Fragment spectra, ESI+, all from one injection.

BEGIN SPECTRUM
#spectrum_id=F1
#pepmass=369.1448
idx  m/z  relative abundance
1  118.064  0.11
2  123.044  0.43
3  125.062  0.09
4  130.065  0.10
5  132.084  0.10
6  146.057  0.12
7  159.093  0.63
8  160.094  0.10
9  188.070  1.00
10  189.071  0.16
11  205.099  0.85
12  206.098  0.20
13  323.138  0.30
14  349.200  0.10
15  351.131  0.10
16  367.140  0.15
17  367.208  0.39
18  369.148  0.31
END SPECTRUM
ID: Ion formula probably C20H21N2O5+. This scan alone may not settle the call. tR 190 s.

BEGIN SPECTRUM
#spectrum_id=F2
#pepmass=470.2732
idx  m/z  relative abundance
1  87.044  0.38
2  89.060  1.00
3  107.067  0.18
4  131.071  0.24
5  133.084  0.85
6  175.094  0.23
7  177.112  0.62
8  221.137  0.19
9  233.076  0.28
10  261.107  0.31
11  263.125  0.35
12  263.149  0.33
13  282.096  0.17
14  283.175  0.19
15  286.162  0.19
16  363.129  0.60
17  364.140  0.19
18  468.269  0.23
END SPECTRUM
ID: By mass alone: 131.071 C6H11O3+, 89.060 C4H9O2+, 87.044 C4H7O2+. Commonly read as 89.060 (polyethylene glycol unit), though other structures fit. tR 190 s.

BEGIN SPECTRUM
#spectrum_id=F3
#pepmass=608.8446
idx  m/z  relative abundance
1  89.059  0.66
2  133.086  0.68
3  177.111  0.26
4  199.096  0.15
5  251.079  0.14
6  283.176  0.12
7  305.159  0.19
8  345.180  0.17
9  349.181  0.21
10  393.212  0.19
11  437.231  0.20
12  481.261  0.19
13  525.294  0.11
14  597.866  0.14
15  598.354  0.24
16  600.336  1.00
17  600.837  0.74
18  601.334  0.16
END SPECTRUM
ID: By mass alone: 133.086 C6H13O3+, 89.059 C4H9O2+. Commonly read as 133.086 (polyethylene glycol unit), 89.059 (polyethylene glycol unit), though other structures fit. tR 191 s.

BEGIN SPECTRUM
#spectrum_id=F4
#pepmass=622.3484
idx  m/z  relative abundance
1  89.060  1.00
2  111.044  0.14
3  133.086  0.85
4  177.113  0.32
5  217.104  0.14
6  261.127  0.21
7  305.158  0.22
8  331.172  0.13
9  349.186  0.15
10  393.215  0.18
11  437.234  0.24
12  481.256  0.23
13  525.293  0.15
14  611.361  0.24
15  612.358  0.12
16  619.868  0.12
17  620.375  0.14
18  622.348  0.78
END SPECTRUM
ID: By mass alone: 111.044 C6H7O2+, 89.060 C4H9O2+. Commonly read as 89.060 (polyethylene glycol unit), though other structures fit. tR 193 s.

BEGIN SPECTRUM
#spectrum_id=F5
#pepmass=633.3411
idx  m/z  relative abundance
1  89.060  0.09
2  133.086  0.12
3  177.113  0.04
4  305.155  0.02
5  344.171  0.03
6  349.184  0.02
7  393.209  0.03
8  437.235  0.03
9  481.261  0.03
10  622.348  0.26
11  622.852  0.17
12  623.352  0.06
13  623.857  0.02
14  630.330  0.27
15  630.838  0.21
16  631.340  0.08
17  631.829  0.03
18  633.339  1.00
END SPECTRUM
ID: By mass alone: 89.060 C4H9O2+. Commonly read as 89.060 (polyethylene glycol unit), though other structures fit. tR 194 s.

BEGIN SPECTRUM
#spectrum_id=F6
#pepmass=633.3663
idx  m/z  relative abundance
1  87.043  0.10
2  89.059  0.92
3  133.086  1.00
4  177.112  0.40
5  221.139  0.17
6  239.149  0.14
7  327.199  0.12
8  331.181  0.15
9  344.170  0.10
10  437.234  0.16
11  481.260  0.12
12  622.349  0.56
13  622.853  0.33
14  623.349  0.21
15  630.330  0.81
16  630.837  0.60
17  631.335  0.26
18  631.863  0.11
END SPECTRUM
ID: Ion formula probably C28H57O15+. This scan alone may not settle the call. tR 195 s.

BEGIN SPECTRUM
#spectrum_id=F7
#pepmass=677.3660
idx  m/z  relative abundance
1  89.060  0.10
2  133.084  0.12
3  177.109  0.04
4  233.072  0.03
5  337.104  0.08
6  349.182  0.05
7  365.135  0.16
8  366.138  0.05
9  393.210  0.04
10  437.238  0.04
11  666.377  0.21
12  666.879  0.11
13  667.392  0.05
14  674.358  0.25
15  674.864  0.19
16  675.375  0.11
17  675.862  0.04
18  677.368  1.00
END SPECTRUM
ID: By mass alone: 89.060 C4H9O2+. Commonly read as 89.060 (polyethylene glycol unit), though other structures fit. tR 195 s.

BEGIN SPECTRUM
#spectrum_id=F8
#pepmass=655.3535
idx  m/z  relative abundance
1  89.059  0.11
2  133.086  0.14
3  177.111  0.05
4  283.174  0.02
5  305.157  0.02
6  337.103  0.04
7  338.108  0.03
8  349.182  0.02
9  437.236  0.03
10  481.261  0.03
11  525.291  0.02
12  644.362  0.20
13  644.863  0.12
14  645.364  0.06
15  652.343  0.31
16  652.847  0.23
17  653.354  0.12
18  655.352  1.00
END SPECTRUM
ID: Ion formula probably C28H56NaO15+. Another ion of the same compound would help confirm this. tR 195 s.

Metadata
Organism or sample type: Homo sapiens
Mass spectrometer: maXis
Study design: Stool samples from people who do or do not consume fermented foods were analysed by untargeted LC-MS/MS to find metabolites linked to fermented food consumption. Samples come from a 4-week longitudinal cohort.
Material: feces
Dataset: Danone fermentation study
Tags: fecal, fermentation, fermented foods
